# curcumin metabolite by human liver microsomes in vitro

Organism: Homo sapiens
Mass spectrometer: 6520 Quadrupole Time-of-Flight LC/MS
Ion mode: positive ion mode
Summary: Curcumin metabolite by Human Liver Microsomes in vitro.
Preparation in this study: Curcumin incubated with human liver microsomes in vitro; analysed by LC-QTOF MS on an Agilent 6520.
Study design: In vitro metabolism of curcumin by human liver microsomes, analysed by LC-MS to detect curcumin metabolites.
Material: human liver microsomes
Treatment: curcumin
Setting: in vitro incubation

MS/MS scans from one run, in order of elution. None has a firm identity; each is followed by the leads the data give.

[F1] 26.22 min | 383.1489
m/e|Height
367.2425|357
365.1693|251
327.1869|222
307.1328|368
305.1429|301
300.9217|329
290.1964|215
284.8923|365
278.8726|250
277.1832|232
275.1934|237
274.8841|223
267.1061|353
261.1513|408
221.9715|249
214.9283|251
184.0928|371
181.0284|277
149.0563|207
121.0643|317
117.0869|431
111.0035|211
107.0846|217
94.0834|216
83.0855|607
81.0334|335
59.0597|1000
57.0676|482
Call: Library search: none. Formula: undetermined. Low-mass fragments fit 107.0846 C8H11+, 83.0855 C6H11+, 59.0597 C2H7N2+.

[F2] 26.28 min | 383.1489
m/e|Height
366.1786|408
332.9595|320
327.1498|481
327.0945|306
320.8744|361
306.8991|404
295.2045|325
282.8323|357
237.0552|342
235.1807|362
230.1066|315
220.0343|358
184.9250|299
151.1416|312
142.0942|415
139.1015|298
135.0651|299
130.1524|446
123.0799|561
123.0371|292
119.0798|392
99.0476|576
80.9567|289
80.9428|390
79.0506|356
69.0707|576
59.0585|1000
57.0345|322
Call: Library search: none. Formula: undetermined. Low-mass fragments fit 69.0707 C5H9+.

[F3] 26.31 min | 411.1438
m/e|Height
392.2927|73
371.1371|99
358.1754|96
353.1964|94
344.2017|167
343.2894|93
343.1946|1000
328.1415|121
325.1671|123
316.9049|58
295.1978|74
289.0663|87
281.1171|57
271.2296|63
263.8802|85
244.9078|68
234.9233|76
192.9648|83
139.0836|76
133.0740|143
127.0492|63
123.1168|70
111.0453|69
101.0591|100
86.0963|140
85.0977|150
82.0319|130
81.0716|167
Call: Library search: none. Formula: undetermined. Low-mass fragments fit 127.0492 C5H7N2O2+, 123.1168 C9H15+, 86.0963 C5H12N+.

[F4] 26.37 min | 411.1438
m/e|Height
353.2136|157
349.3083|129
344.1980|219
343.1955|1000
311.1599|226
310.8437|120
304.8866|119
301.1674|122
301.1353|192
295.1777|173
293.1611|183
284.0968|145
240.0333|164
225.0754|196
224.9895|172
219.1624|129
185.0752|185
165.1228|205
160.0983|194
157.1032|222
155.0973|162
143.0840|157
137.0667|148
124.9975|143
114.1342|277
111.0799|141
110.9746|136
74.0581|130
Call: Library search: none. Formula: undetermined. Low-mass fragments fit 165.1228 C6H17N2O3+.

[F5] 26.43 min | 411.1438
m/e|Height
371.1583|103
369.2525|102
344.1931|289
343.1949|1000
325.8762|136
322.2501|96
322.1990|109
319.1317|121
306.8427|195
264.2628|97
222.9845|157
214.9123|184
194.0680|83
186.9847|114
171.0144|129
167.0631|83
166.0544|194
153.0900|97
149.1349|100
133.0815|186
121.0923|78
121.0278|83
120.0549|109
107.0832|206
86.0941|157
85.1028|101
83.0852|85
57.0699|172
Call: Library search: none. Formula: undetermined. Low-mass fragments fit 120.0549 C6H6N3+, 83.0852 C6H11+, 57.0699 C4H9+.

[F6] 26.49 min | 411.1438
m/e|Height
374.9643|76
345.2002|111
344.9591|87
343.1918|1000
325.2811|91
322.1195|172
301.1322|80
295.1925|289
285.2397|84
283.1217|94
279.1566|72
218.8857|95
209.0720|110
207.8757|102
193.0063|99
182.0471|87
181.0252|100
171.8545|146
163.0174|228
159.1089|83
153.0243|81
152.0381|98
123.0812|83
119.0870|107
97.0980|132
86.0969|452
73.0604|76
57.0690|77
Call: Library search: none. Formula: undetermined. Low-mass fragments fit 86.0969 C5H12N+, 57.0690 C4H9+.

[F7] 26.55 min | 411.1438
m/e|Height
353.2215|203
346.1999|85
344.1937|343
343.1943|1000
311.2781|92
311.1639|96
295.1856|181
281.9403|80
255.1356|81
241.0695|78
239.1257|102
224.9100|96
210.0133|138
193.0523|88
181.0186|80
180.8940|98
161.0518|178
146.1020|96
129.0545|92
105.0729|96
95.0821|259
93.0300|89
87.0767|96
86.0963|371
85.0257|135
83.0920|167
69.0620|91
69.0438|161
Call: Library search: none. Formula: undetermined. Low-mass fragments fit 129.0545 C6H9O3+, 86.0963 C5H12N+, 69.0438 C3H5N2+.

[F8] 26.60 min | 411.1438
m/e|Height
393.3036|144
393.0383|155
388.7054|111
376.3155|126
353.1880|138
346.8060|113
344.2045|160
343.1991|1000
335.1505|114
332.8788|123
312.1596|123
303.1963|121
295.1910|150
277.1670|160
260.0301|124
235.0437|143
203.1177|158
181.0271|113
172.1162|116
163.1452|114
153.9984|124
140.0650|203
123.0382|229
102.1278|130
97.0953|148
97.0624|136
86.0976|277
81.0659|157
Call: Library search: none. Formula: undetermined. Low-mass fragments fit 102.1278 C6H16N+.

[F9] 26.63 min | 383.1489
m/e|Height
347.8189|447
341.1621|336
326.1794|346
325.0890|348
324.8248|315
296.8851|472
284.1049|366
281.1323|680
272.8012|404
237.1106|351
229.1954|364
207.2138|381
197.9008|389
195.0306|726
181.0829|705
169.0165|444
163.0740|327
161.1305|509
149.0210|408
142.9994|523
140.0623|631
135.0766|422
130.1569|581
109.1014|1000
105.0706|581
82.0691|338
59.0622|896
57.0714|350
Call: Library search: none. Formula: undetermined. Low-mass fragments fit 109.1014 C8H13+, 105.0706 C8H9+.

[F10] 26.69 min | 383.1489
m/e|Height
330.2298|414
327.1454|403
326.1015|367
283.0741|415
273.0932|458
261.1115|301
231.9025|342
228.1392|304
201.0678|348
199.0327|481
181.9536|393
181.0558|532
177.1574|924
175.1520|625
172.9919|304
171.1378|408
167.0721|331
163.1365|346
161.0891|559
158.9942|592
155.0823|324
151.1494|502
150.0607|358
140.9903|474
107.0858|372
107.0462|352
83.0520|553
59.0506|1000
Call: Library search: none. Formula: undetermined. Low-mass fragments fit 171.1378 C10H19O2+, 107.0858 C8H11+.

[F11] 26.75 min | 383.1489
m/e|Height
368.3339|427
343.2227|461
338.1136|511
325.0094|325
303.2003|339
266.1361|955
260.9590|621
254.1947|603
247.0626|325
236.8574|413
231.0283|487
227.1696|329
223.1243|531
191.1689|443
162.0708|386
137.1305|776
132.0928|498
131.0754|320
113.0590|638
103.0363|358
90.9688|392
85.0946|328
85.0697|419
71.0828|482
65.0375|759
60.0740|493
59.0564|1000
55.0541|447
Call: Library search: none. Formula: undetermined. Low-mass fragments fit 65.0375 C5H5+, 55.0541 C4H7+.

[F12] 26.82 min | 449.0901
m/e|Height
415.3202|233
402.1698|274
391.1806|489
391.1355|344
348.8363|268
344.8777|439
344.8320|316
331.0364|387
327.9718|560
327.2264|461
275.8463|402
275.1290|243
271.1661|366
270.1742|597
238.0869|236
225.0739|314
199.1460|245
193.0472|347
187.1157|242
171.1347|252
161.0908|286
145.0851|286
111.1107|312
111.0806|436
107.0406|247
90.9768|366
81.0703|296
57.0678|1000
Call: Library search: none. Formula: undetermined. Low-mass fragments fit 161.0908 C6H13N2O3+, 111.0806 C7H11O+, 81.0703 C6H9+.

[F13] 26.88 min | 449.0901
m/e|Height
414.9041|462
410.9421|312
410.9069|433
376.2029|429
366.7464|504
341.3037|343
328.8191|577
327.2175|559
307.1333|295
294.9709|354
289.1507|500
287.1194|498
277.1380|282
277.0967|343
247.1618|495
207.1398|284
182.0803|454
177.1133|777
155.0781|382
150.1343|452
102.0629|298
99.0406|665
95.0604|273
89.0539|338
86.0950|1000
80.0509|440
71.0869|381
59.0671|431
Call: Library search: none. Formula: undetermined. Low-mass fragments fit 95.0604 C5H7N2+.

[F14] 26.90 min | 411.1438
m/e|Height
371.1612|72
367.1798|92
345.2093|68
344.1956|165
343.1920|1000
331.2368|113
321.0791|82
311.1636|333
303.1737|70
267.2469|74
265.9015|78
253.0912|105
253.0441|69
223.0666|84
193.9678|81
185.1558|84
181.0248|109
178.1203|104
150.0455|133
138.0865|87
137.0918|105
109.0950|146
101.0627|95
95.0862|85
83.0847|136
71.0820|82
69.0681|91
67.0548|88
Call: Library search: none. Formula: undetermined. Low-mass fragments fit 95.0862 C7H11+, 83.0847 C6H11+, 67.0548 C5H7+.

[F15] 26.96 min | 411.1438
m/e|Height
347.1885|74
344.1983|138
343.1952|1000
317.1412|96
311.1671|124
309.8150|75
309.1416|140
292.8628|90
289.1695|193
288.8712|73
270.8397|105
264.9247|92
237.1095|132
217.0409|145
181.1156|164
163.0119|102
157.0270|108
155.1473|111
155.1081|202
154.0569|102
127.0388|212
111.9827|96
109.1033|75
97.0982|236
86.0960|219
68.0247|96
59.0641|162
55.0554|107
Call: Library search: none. Formula: undetermined. Low-mass fragments fit 86.0960 C5H12N+.
